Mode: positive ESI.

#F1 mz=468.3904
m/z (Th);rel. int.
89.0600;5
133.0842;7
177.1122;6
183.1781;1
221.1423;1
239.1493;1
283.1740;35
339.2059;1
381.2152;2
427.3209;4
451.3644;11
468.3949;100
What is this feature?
Precursor loses NH3 to 451.3644. By mass alone: 89.0600 C4H9O2+. It comes off at 543 s.

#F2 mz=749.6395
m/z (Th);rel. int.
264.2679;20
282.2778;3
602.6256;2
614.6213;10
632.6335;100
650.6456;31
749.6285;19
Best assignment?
Formula candidates: C45H85N2O6+ 0.22. It comes off at 531 s.

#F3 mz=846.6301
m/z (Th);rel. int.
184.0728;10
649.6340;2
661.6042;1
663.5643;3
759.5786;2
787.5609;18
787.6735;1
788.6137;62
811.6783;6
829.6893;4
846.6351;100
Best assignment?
Best ion formula, uncertain: C48H90NNaO7P+. It comes off at 491 s.

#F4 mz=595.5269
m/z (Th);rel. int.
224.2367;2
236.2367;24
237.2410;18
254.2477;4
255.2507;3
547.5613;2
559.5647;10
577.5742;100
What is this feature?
Best ion formula, uncertain: C37H71O5+. Some main peaks are unassigned, so the spectrum may be mixed. It comes off at 480 s.

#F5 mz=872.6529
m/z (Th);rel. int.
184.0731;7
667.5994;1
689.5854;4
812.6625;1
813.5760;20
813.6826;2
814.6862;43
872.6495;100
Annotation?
Ion formula C50H92NNaO7P+; adduct and structure open. It comes off at 488 s.

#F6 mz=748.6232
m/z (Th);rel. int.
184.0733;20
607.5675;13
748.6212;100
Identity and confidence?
C42H87NO7P+; most likely C42H86NO7P as [M+H]+. No structure assigned. Class: Glycerophospholipids. It comes off at 474 s.
Fragment ions: 748.6212 = precursor; 607.5675 = C39H75O4+; 184.0733 = C5H15NO4P+

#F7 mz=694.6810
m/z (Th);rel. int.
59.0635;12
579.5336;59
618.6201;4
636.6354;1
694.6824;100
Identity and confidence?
Reads as inorganic or metal-containing ion. It comes off at 521 s.

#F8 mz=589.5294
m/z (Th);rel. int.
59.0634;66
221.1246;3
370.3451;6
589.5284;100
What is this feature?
Ion formula C37H69N2O3+; adduct and structure open. This ion alone may not settle the call. It comes off at 489 s.

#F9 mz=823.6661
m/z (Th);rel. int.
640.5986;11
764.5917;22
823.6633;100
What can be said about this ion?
Lipid SM 41:1;O2 (C46H93N2O6P, [M+Na]+); chains and positions are not fixed. It comes off at 496 s.
Fragment ions: 823.6633 = precursor; 764.5917 = C43H84NNaO6P+

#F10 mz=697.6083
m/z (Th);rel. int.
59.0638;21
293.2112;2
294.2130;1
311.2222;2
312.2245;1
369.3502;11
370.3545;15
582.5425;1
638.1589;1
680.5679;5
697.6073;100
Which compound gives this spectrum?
Ion formula C41H81N2O6+; adduct and structure open. This ion alone may not settle the call. It comes off at 518 s.
Fragment ions: 697.6073 = precursor; 369.3502 = C27H45+; 311.2222 = C18H31O4+; 293.2112 = C18H29O3+

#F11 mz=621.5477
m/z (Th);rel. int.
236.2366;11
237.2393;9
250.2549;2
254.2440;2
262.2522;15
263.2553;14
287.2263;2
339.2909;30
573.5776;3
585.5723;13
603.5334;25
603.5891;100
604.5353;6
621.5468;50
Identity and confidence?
Best ion formula, uncertain: C39H73O5+. Some main peaks are unassigned, so the spectrum may be mixed. It comes off at 482 s.

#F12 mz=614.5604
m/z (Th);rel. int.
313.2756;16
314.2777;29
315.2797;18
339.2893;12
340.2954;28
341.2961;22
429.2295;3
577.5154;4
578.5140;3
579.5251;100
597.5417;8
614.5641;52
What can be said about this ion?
Best ion formula, uncertain: C37H74NO5+. The selected precursor is its M+2 isotope peak. It comes off at 474 s.

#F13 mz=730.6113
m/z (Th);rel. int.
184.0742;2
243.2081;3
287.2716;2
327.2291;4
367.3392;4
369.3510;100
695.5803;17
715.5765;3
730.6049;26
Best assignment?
Probably CE 22:6;O, C49H76O3, as [M+NH4]+. It comes off at 546 s.
Fragment ions: 695.5803 = C49H75O2+; 369.3510 = C27H45+

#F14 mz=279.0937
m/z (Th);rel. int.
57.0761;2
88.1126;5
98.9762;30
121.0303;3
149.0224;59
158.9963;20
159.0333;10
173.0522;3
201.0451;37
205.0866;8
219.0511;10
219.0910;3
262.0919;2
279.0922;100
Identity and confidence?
Ion formula C18H16OP+; adduct and structure open. It comes off at 533 s.

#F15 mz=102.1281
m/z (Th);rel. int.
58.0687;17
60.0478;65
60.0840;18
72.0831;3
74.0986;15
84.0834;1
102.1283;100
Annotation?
Best ion formula, uncertain: C6H16N+. Some main peaks are unassigned, so the spectrum may be mixed. It comes off at 500 s.

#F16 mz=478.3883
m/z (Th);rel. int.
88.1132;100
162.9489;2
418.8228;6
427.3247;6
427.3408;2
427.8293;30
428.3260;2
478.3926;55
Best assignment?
Best ion formula, uncertain: C29H52NO4+. This scan alone may not settle the call. It comes off at 520 s.

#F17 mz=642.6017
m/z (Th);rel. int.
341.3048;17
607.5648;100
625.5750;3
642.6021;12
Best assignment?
Best ion formula, uncertain: C39H80NO5+. It comes off at 530 s.
Fragment ions: 642.6021 = precursor; 607.5648 = C39H75O4+; 341.3048 = C21H41O3+

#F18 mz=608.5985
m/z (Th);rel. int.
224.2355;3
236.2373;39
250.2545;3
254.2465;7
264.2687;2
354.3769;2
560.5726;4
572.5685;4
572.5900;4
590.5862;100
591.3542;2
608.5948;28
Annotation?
A weak lead: Cer 39:1;O2, C39H77NO3, [M+H]+. It comes off at 497 s.
Fragment ions: 608.5948 = precursor; 590.5862 = C39H76NO2+; 254.2465 = C16H32NO+; 236.2373 = C16H30N+

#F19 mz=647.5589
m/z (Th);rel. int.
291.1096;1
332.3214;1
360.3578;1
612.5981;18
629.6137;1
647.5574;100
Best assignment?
Best ion formula, uncertain: C39H76NaO5+. It comes off at 531 s.

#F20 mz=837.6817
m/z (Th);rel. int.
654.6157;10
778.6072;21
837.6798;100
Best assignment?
Lipid SM 42:1;O2 (C47H95N2O6P, [M+Na]+); chains and positions are not fixed. It comes off at 510 s.
Fragment ions: 837.6798 = precursor; 778.6072 = C44H86NNaO6P+

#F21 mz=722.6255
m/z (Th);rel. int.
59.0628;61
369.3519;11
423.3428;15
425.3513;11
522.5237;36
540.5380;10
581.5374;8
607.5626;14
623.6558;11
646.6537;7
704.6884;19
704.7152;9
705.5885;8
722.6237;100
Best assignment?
Best ion formula, uncertain: C44H84NO6+. This scan alone may not settle the call. It comes off at 544 s.

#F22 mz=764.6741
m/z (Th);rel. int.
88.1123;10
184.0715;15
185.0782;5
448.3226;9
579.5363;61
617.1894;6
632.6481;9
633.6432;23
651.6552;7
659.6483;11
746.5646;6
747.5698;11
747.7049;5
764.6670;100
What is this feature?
Best ion formula, uncertain: C47H90NO6+. It comes off at 532 s.
Fragment ions: 579.5363 = C37H71O4+; 88.1123 = C5H14N+

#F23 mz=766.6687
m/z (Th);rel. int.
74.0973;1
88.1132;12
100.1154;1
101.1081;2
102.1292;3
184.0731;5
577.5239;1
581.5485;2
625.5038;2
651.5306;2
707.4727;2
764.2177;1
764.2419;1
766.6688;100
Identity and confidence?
By mass alone: 101.1081 C5H13N2+, 74.0973 C4H12N+. It comes off at 526 s.

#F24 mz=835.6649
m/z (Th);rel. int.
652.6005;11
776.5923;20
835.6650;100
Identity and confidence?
C47H93N2NaO6P+; most likely C47H93N2O6P as [M+Na]+. No structure assigned. It comes off at 475 s.
Fragment ions: 835.6650 = precursor; 776.5923 = C44H84NNaO6P+

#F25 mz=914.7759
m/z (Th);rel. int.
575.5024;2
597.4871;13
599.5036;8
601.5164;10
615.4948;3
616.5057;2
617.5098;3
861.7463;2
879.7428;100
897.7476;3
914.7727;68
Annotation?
Precursor loses H2O + NH3 to 879.7428. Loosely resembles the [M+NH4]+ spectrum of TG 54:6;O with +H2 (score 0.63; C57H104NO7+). It comes off at 545 s.

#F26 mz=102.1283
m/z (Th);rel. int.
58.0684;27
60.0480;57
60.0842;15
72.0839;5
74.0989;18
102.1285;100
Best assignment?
Best ion formula, uncertain: C6H16N+. Some main peaks are unassigned, so the spectrum may be mixed. It comes off at 532 s.

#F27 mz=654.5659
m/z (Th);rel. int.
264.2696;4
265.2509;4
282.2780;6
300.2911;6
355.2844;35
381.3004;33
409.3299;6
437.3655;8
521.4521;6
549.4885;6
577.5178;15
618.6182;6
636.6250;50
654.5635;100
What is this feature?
Best ion formula, uncertain: C39H76NO6+. Class: Glycerolipids. It comes off at 502 s.
Fragment ions: 654.5635 = precursor; 577.5178 = C37H69O4+; 549.4885 = C35H65O4+; 409.3299 = C25H45O4+; 381.3004 = C23H41O4+; 355.2844 = C21H39O4+; 300.2911 = C18H38NO2+; 282.2780 = C18H36NO+; 264.2696 = C18H34N+

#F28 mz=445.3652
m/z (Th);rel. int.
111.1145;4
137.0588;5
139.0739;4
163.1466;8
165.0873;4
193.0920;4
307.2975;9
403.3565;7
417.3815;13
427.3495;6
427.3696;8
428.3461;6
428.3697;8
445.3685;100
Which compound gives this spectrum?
Precursor loses C2H2O to 403.3565. It comes off at 535 s.

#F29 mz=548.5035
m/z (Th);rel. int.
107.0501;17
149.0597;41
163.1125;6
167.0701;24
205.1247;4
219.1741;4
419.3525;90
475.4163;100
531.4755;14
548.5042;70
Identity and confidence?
[M+NH4]+ of C35H62O3; probably Irganox 1076, CCCCCCCCCCCCCCCCCCOC(=O)CCc1cc(C(C)(C)C)c(O)c(C(C)(C)C)c1 or a near isomer. Class: Fatty Acyls. It comes off at 489 s.
Fragment ions: 548.5042 = precursor; 531.4755 = C35H63O3+; 475.4163 = C31H55O3+; 419.3525 = C27H47O3+; 167.0701 = C9H11O3+; 163.1125 = C11H15O+; 149.0597 = C9H9O2+; 107.0501 = C7H7O+
Chance of each structure for C35H62O3 [M+NH4]+: Irganox 1076, CCCCCCCCCCCCCCCCCCOC(=O)CCc1cc(C(C)(C)C)c(O)c(C(C)(C)C)c1 (39%); octadecyl 3-(2,3-ditert-butyl-4-hydroxyphenyl)propanoate, CCCCCCCCCCCCCCCCCCOC(=O)CCc1ccc(O)c(C(C)(C)C)c1C(C)(C)C (3%); not listed (58%)

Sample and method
Organism or sample type: Homo sapiens
Method: positive mode
Clinical group: Sudden Infant Death Syndrome
Material: postmortem serum
Project: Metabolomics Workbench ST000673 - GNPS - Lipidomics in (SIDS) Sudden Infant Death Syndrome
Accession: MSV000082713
